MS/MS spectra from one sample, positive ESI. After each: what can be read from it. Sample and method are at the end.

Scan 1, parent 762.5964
124.9997 5 C2H6O4P+
156.1417 6
184.0393 8 C11H6NO2+
184.0735 100 C5H15NO4P+
184.1202 8
185.0790 24
203.0262 7
219.1767 7
222.1354 5 C9H20NO5+
235.1247 4
250.1748 6
323.3217 5
336.9267 5
340.8421 5
357.1546 6
367.1335 7
371.1590 5
376.8910 4
449.3025 6 C23H46O6P+
451.9947 5
458.2795 5
492.3331 5
579.5254 4
591.5651 5
644.5950 6
661.6023 7
662.6235 5 C39H85NO4P+
707.4837 6
-> Likely the lipid PC 34:0 (C42H84NO8P, [M+H]+). Confidence 0.74. Eluted at 9.3 min.

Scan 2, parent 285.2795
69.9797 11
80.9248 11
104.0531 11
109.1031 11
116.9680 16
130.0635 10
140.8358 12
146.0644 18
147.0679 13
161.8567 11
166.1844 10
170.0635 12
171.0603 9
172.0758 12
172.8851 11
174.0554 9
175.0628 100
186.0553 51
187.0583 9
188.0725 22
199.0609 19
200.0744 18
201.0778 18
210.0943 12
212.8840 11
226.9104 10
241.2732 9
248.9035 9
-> Best ion formula, uncertain: C18H37O2+. Much of the strong signal is not assigned to this ion. Eluted at 9.8 min.

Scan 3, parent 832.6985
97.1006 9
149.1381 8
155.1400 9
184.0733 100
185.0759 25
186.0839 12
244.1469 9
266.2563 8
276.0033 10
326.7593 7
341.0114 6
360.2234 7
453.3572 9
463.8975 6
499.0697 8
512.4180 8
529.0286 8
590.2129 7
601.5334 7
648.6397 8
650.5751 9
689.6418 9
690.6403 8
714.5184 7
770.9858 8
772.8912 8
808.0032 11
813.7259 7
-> Best ion formula, uncertain: C47H96N2O7P+. The selected precursor is its M+1 isotope peak. Confidence 0.70. Eluted at 7.5 min.

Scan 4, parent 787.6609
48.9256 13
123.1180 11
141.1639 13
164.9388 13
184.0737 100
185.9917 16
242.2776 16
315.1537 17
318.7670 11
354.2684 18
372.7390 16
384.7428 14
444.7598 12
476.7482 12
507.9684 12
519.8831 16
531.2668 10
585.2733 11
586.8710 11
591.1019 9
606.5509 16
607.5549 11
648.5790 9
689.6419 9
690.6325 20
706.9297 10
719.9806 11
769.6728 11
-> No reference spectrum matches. Formula: undetermined. By mass alone: 141.1639 C10H21+, 123.1180 C9H15+. Eluted at 7.5 min.

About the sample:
Acquired on: maXis
Run details: run type: blank
Data set: CF Strains ASM Media
Repository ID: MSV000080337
